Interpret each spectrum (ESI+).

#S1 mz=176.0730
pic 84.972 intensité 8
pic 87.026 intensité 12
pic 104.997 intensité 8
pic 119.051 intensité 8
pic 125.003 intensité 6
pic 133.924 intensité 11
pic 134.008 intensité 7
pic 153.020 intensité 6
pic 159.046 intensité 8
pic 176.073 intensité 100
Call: Neutral losses: NH3 to 159.046. Composition C7H14NO2S+; not identified further. This scan alone may not settle the call. tR 88 s.

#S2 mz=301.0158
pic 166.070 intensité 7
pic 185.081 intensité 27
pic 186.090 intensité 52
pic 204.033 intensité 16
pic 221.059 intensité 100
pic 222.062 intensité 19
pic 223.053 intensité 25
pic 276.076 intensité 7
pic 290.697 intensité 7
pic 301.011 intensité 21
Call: Neutral losses: SO3 to 221.059. Tentative formulas, best first: C10H10ClN4O3S+ (score 0.12, explains 52%). tR 89 s.

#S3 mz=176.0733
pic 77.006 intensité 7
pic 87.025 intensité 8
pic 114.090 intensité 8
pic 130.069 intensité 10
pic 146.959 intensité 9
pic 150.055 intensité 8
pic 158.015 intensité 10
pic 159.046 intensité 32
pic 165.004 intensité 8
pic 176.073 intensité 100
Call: Neutral losses: NH3 to 159.046. Composition C7H14NO2S+; not identified further. This scan alone may not settle the call. tR 89 s.

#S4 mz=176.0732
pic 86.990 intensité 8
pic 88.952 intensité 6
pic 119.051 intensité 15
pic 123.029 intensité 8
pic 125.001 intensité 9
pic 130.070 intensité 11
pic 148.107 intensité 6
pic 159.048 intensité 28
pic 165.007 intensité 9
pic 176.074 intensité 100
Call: Neutral losses: NH3 to 159.048. Composition C7H14NO2S+; not identified further. This scan alone may not settle the call. tR 90 s.

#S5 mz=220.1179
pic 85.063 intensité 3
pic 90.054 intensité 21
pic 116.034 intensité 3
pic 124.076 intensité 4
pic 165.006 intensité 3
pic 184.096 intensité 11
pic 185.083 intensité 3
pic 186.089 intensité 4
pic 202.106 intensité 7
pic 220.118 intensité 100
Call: Neutral losses: H2O to 202.106, 2 H2O to 184.096. Likely pantothenic acid, CC(C)(CO)C(O)C(=O)NCCC(=O)O (C9H17NO5, [M+H]+). Class: Organooxygen compounds. tR 90 s.
Possible structures for C9H17NO5 [M+H]+ (probability): 0.86 pantothenic acid, CC(C)(CO)C(O)C(=O)NCCC(=O)O; 0.14 other

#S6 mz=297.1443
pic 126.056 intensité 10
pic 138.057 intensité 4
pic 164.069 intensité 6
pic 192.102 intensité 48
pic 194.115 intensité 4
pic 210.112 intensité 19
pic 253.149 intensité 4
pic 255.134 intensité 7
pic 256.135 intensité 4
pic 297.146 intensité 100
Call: Neutral losses: C2H2O to 255.134. Best ion formula, uncertain: C14H21N2O5+. tR 92 s.

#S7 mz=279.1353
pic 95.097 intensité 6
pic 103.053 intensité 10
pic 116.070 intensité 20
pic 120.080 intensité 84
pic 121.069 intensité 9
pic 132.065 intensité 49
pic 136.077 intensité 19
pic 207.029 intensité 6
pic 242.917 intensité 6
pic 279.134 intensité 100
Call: [M+H]+ of C14H18N2O4; a weak lead is NC(Cc1ccccc1)C(=O)N1CC(O)CC1C(=O)O or something close to it. tR 92 s.

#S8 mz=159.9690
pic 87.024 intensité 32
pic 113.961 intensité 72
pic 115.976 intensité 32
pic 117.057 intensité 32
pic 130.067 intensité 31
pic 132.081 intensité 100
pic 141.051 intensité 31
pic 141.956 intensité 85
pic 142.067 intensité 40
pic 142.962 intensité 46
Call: Best ion formula, uncertain: C4H2NO4S+. This scan alone may not settle the call. tR 92 s.

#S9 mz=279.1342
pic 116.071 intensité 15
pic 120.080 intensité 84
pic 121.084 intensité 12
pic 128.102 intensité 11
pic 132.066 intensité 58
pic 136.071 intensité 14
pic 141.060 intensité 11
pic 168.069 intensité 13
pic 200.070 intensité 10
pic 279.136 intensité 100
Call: Best ion formula, uncertain: C14H19N2O4+. tR 93 s.
Possible structures for C14H18N2O4 [M+H]+ (probability): 0.47 NC(Cc1ccccc1)C(=O)N1CC(O)CC1C(=O)O; 0.53 other

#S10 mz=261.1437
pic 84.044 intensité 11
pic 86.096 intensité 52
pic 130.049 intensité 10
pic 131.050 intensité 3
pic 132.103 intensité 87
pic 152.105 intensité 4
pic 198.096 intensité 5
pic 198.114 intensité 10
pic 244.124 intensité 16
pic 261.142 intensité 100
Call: [M+H]+ of C11H20N2O5; a weak lead is 2-[[(4S)-4-amino-4-carboxybutanoyl]amino]hexanoic acid, CCCCC(NC(=O)CCC(N)C(=O)O)C(=O)O or something close to it. tR 97 s.
Possible structures for C11H20N2O5 [M+H]+ (probability): 0.30 gamma-Glutamylleucine, CC(C)CC(NC(=O)CCC(N)C(=O)O)C(=O)O; 0.15 gamma-Glu-Ile, CCC(C)C(NC(=O)CCC(N)C(=O)O)C(=O)O; 0.08 2-[[(4S)-4-amino-4-carboxybutanoyl]amino]hexanoic acid, CCCCC(NC(=O)CCC(N)C(=O)O)C(=O)O; 0.47 other

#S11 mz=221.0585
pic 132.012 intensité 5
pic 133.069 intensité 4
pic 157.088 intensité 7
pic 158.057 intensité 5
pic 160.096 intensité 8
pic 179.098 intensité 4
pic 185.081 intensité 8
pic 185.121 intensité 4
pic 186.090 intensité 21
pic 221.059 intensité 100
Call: Neutral losses: HCl to 185.081. Best ion formula, uncertain: C10H10ClN4+. tR 97 s.

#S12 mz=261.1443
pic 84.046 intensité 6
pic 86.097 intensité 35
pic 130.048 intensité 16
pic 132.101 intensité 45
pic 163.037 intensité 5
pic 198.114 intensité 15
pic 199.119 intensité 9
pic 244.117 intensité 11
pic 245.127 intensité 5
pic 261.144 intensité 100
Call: Neutral losses: NH3 to 244.117, C5H7NO3 to 132.101. [M+H]+ of C11H20N2O5; a weak lead is gamma-Glutamylleucine, CC(C)CC(NC(=O)CCC(N)C(=O)O)C(=O)O or something close to it. This scan alone may not settle the call. tR 98 s.
Possible structures for C11H20N2O5 [M+H]+ (probability): 0.40 gamma-Glutamylleucine, CC(C)CC(NC(=O)CCC(N)C(=O)O)C(=O)O; 0.19 gamma-Glu-Ile, CCC(C)C(NC(=O)CCC(N)C(=O)O)C(=O)O; 0.04 2-[[(4S)-4-amino-4-carboxybutanoyl]amino]hexanoic acid, CCCCC(NC(=O)CCC(N)C(=O)O)C(=O)O; 0.37 other

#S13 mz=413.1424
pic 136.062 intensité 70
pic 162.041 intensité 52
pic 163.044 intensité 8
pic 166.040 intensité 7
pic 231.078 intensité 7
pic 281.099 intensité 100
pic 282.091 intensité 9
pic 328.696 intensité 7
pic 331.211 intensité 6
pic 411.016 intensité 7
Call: Neutral losses: C5H8O4 to 281.099. [M+H]+ of C15H20N6O8; best candidate, uncertain: N6-Threonylcarbamoyladenosine, CC(O)C(NC(=O)Nc1ncnc2c1ncn2C1OC(CO)C(O)C1O)C(=O)O. tR 101 s.
Possible structures for C15H20N6O8 [M+H]+ (probability): 0.63 N6-Threonylcarbamoyladenosine, CC(O)C(NC(=O)Nc1ncnc2c1ncn2C1OC(CO)C(O)C1O)C(=O)O; 0.05 CC(O)C(NC(=O)Nc1ncnc2c1ncn2C1(CO)OCC(O)C1O)C(=O)O; 0.03 CC(O)C(NC(=O)Nc1ncnc2c1ncn2C1(O)COC(CO)C1O)C(=O)O; 0.29 other

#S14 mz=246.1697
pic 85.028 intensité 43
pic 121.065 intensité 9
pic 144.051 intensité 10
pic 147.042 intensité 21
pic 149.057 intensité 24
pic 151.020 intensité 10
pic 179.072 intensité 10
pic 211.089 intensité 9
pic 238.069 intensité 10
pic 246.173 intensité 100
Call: Low-mass fragments fit 85.028 C4H5O2+. tR 102 s.

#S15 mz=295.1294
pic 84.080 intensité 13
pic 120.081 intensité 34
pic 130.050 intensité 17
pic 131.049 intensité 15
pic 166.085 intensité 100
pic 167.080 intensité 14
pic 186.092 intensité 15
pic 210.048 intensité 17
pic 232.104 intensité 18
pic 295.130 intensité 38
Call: Neutral losses: C5H7NO3 to 166.085. [M+H]+ of C14H18N2O5; best candidate, uncertain: Glutamylphenylalanine, NC(CCC(=O)NC(Cc1ccccc1)C(=O)O)C(=O)O. tR 103 s.
Possible structures for C14H18N2O5 [M+H]+ (probability): 0.56 Glutamylphenylalanine, NC(CCC(=O)NC(Cc1ccccc1)C(=O)O)C(=O)O; 0.08 CC(=O)NC(CO)C(=O)NC(Cc1ccccc1)C(=O)O; 0.03 Gaburedin A, O=C(O)CCCNC(=O)NC(Cc1ccccc1)C(=O)O; 0.33 other

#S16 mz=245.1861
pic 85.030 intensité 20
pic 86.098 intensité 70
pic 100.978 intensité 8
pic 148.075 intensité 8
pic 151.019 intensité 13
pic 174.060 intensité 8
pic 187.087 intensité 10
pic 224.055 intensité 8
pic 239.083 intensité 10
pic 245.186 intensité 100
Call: C12H25N2O3+; most likely C12H24N2O3 as [M+H]+. No structure assigned. tR 107 s.

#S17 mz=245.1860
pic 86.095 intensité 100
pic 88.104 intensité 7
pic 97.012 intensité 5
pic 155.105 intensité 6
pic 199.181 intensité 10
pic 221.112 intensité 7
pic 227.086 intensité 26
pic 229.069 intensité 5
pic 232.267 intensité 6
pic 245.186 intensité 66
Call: Neutral losses: CH2O2 to 199.181. Low-mass fragments fit 86.095 C5H12N+. Tentative formulas, best first: C12H25N2O3+ (score 0.48, explains 29%). tR 111 s.

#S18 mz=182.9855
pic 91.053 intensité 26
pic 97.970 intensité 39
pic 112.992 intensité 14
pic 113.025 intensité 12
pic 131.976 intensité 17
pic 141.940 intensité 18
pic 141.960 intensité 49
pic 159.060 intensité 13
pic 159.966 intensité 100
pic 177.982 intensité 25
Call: Reads as inorganic or metal-containing ion. tR 112 s.

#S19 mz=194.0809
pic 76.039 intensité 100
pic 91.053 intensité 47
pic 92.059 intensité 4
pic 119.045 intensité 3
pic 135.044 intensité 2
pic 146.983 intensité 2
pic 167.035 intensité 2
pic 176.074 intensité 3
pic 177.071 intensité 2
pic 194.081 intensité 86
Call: [M+H]+ of C10H11NO3; a weak lead is Phenylacetylglycine, O=C(O)CNC(=O)Cc1ccccc1 or something close to it. tR 112 s.
Possible structures for C10H11NO3 [M+H]+ (probability): 0.45 Phenylacetylglycine, O=C(O)CNC(=O)Cc1ccccc1; 0.55 other

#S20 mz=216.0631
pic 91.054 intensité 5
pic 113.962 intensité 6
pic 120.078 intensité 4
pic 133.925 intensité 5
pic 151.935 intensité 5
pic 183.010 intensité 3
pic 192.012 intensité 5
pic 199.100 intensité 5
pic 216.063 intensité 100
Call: Composition C10H11NNaO3+; not identified further. This ion alone may not settle the call. tR 112 s.

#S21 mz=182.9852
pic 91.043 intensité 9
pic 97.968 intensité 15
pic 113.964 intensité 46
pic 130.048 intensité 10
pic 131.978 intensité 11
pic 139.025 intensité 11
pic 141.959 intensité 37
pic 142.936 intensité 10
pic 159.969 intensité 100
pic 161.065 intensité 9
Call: Reads as inorganic or metal-containing ion. tR 113 s.

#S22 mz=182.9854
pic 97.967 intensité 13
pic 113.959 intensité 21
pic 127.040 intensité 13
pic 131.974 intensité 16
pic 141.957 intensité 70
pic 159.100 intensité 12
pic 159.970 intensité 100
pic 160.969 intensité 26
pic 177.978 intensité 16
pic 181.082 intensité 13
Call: Reads as inorganic or metal-containing ion. tR 114 s.

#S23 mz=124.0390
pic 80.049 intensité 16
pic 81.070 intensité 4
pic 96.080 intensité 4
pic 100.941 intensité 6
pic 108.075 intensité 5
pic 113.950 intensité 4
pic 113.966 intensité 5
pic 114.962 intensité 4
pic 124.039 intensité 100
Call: Neutral losses: CO2 to 80.049. [M+H]+ of C6H5NO2; best candidate, uncertain: nicotinic acid, O=C(O)c1cccnc1. tR 116 s.

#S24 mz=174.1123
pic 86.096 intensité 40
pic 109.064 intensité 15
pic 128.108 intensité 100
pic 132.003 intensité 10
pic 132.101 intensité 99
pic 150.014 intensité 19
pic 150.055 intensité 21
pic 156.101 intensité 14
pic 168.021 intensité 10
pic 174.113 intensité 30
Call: Neutral losses: H2O to 156.101, C2H2O to 132.101, CH2O2 to 128.108. C8H16NO3+; most likely C8H15NO3 as [M+H]+. No structure assigned. This scan alone may not settle the call. tR 117 s.

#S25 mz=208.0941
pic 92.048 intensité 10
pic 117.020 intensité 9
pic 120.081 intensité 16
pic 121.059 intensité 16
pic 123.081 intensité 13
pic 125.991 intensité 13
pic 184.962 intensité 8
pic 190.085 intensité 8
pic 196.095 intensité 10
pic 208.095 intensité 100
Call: Best ion formula, uncertain: C9H15NNaO3+. This ion alone may not settle the call. tR 120 s.

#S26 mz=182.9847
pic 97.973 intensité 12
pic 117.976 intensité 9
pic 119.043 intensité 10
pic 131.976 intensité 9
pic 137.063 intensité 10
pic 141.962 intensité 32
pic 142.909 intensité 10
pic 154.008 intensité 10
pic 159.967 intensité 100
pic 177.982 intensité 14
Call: Reads as inorganic or metal-containing ion. tR 121 s.

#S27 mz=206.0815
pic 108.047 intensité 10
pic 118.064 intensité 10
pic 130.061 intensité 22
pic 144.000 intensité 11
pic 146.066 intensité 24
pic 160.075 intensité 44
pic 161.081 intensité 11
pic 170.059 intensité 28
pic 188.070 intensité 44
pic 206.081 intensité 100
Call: Neutral losses: H2O to 188.070, CH2O2 to 160.075. [M+H]+ of C11H11NO3; best candidate, uncertain: Indolelactic acid, O=C(O)C(O)Cc1c[nH]c2ccccc12. tR 124 s.

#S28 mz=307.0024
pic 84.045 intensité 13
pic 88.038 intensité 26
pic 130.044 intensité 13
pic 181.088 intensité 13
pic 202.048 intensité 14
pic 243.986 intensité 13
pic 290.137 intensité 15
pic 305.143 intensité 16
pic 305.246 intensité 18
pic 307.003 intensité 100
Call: Composition C10H9ClN4NaO2S+; not identified further. This ion alone may not settle the call. tR 126 s.

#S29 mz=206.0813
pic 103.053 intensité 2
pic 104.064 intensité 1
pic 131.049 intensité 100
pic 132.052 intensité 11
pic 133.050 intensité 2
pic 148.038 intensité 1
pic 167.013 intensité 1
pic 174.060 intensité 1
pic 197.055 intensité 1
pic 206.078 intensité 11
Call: Neutral losses: C2H5NO2 to 131.049. Best ion formula, uncertain: C11H12NO3+. This scan alone may not settle the call. tR 128 s.

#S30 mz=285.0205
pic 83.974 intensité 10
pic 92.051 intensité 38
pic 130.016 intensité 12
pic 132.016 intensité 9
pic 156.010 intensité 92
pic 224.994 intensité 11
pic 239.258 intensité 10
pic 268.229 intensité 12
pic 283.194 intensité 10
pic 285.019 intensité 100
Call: [M+H]+ of C10H9ClN4O2S; best candidate, uncertain: Sulfachloropyridazine, Nc1ccc(S(=O)(=O)Nc2ccc(Cl)nn2)cc1. tR 129 s.

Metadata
Species: Mus musculus
MS platform: Bruker impact HD (Q-TOF)
Preparation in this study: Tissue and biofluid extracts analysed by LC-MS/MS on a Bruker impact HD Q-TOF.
Treatment: poly(I:C) (maternal immune stimulation)
Time: embryonic day 17.5
Data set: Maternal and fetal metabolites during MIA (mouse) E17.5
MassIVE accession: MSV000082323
